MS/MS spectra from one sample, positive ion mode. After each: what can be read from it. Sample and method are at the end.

{"title": "F1", "pepmass": 594.5087, "precursor_charge": "1+", "moz": [81.070,95.085,279.231,67.054,109.101,83.085,123.117,194.117,69.070,57.070,71.085,97.101,313.273,137.132,453.306,337.273,114.055,121.101,85.101,135.116,55.054,147.116,107.085,263.236,481.299,111.117,93.070,157.097], "relInt": [100,100,62,59,54,39,38,36,36,32,31,28,27,25,21,21,19,17,16,16,16,16,15,14,14,13,13,13], "ann": ["C6H9+","C7H11+","C18H31O2+","C5H7+","C8H13+","C6H11+","C9H15+","C11H16NO2+","C5H9+","C4H9+","C5H11+","C7H13+","C19H37O3+","C10H17+","","C21H37O3+","","","C6H13+","C10H15+","C4H7+","C11H15+","C8H11+","C18H31O+","","C8H15+","C7H9+",""]}
Interpretation: Ion formula probably C36H68NO5+. It comes off at 10.1 min.

{"title": "F2", "pepmass": 576.4999, "precursor_charge": "1+", "moz": [320.257,95.085,81.070,71.085,67.054,57.070,109.101,576.504,222.185,83.085,85.101,321.261,69.070,123.117,282.279,62.060,338.268,97.101,99.080,93.070,121.101,240.195,55.054,107.085,133.101,79.054,263.236,135.117], "relInt": [100,33,28,22,20,19,17,17,14,11,10,10,9,9,8,8,7,7,7,6,5,5,5,4,4,4,4,4], "ann": ["C20H34NO2+","C7H11+","C6H9+","C5H11+","C5H7+","C4H9+","C8H13+","","C14H24NO+","C6H11+","C6H13+","","C5H9+","C9H15+","C18H36NO+","C2H8NO+","C20H36NO3+","C7H13+","C6H11O+","C7H9+","","C14H26NO2+","C4H7+","C8H11+","C10H13+","C6H7+","C18H31O+",""]}
Interpretation: Ion formula probably C36H66NO4+. Another ion of the same compound would help confirm this. It comes off at 10.1 min.

{"title": "F3", "pepmass": 580.5285, "precursor_charge": "1+", "moz": [60.045,562.518,282.278,264.268,300.289,95.085,81.070,318.300,67.054,563.522,580.528,265.249,109.101,544.509,83.085,93.070,69.070,57.070,270.278,97.101,121.101,252.268,135.116,56.050,123.117,283.284,71.085,55.054], "relInt": [100,54,50,45,40,18,16,14,13,12,12,10,9,8,8,7,6,5,5,5,5,5,5,4,4,4,4,4], "ann": ["C2H6NO+","C36H68NO3+ (H2O lost)","C18H36NO+","C18H34N+","C18H38NO2+","C7H11+","C6H9+","C18H40NO3+","C5H7+","","precursor","","C8H13+","C36H66NO2+ (2 H2O lost)","C6H11+","C7H9+","C5H9+","C4H9+","C17H36NO+","C7H13+","","C17H34N+","C10H15+","C3H6N+","C9H15+","","",""]}
Interpretation: Tentatively the lipid Cer 36:2;O3 (C36H69NO4, [M+H]+). It comes off at 10.1 min.

{"title": "F4", "pepmass": 619.5271, "precursor_charge": "1+", "moz": [95.085,81.070,619.526,83.085,69.070,109.101,67.054,97.101,121.101,135.116,57.070,71.085,123.117,55.054,107.085,93.070,527.482,149.132,133.101,111.117,601.519,79.054,137.132,119.085,85.101,147.117,105.070,161.132], "relInt": [100,94,78,66,65,62,54,49,37,35,33,31,30,29,28,27,19,19,19,18,17,15,15,14,14,14,13,12], "ann": ["C7H11+","C6H9+","precursor","C6H11+","C5H9+","C8H13+","C5H7+","C7H13+","","C10H15+","C4H9+","C5H11+","C9H15+","C4H7+","C8H11+","C7H9+","C36H63O2+ (C3H8O3 lost)","C11H17+","C10H13+","C8H15+","C39H69O4+ (H2O lost)","C6H7+","C10H17+","C9H11+","C6H13+","C11H15+","C8H9+","C12H17+"]}
Interpretation: Ion formula probably C39H71O5+. It comes off at 10.1 min.

{"title": "F5", "pepmass": 626.5355, "precursor_charge": "1+", "moz": [337.273,573.486,313.273,81.070,311.257,95.085,67.054,109.101,121.101,83.085,69.070,261.220,93.070,338.277,135.117,335.257,123.116,57.070,344.255,71.085,574.490,107.085,97.101,591.494,173.117,85.101,149.132,79.054], "relInt": [100,62,45,44,44,44,29,26,23,21,21,20,20,18,18,17,16,16,16,15,14,14,13,12,11,10,9,9], "ann": ["C21H37O3+","C37H65O4+ (2 H2O + NH3 lost)","C19H37O3+","C6H9+","C19H35O3+","C7H11+","C5H7+","C8H13+","","C6H11+","C5H9+","C18H29O+","C7H9+","","C10H15+","C21H35O3+","C9H15+","C4H9+","","C5H11+","","C8H11+","C7H13+","","C9H17O3+","C6H13+","C11H17+","C6H7+"]}
Interpretation: Ion formula probably C37H72NO6+. It comes off at 10.1 min.

{"title": "F6", "pepmass": 602.5132, "precursor_charge": "1+", "moz": [306.278,320.258,322.273,62.060,308.294,95.085,81.070,67.054,109.101,602.520,83.085,222.185,69.070,340.284,121.101,307.283,71.085,97.101,93.070,321.261,324.289,123.117,107.085,135.117,99.080,55.054,57.070,338.268], "relInt": [100,82,62,42,41,28,27,18,17,17,14,14,13,12,12,10,10,9,9,9,9,8,8,7,7,6,6,6], "ann": ["C20H36NO+","C20H34NO2+","C20H36NO2+","C2H8NO+","C20H38NO+","C7H11+","C6H9+","C5H7+","C8H13+","precursor","C6H11+","C14H24NO+","C5H9+","C20H38NO3+","","","C5H11+","C7H13+","C7H9+","","C20H38NO2+","C9H15+","C8H11+","C10H15+","C6H11O+","C4H7+","C4H9+","C20H36NO3+"]}
Interpretation: Ion formula probably C38H68NO4+. This scan alone may not settle the call. It comes off at 10.1 min.

{"title": "F7", "pepmass": 677.5284, "precursor_charge": "1+", "moz": [677.529,339.289,339.249,161.132,340.291,395.276,95.085,81.070,83.085,74.096,109.101,261.184,69.070,105.070,67.054,121.101,97.101,135.116,162.136,277.216,107.085,189.127,91.054,93.070,119.085,57.070,71.085,149.132], "relInt": [100,32,20,16,16,9,9,8,7,7,6,6,6,5,5,5,5,5,4,4,3,3,3,3,3,3,3,3], "ann": ["precursor","C21H39O3+","C18H36NaO4+","C12H17+","","C21H40NaO5+","C7H11+","C6H9+","C6H11+","","C8H13+","C17H25O2+","C5H9+","C8H9+","C5H7+","","C7H13+","C10H15+","","C18H29O2+","C8H11+","C13H17O+","C7H7+","C7H9+","C9H11+","C4H9+","C5H11+","C11H17+"]}
Interpretation: Ion formula probably C39H74NaO7+. This scan alone may not settle the call. It comes off at 10.2 min.

{"title": "F8", "pepmass": 637.5372, "precursor_charge": "1+", "moz": [95.085,81.070,83.085,109.101,69.070,67.054,339.288,637.539,97.101,263.236,57.070,245.226,121.101,71.085,355.283,123.117,55.054,135.117,306.279,619.527,93.070,60.045,620.599,107.085,133.101,111.117,337.273,147.117], "relInt": [100,89,60,58,56,54,52,40,40,37,37,33,33,31,31,27,25,25,24,22,22,21,20,20,20,18,15,15], "ann": ["C7H11+","C6H9+","C6H11+","C8H13+","C5H9+","C5H7+","C21H39O3+","precursor","C7H13+","C18H31O+","C4H9+","C18H29+","","C5H11+","C21H39O4+","C9H15+","C4H7+","C10H15+","","C39H71O5+ (H2O lost)","C7H9+","","","C8H11+","C10H13+","C8H15+","C21H37O3+","C11H15+"]}
Interpretation: Ion formula probably C39H73O6+. It comes off at 10.2 min.

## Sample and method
Source: Alternaria
Instrument: Q Exactive
Study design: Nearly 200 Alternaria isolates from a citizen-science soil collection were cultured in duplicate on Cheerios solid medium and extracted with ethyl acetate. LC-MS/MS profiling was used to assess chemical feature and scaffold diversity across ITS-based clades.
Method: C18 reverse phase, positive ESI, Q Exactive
Material: fungal culture extract
Time: 3 weeks
Extract: ethyl acetate
Title: Chemical and Genetic Fungal Diversity
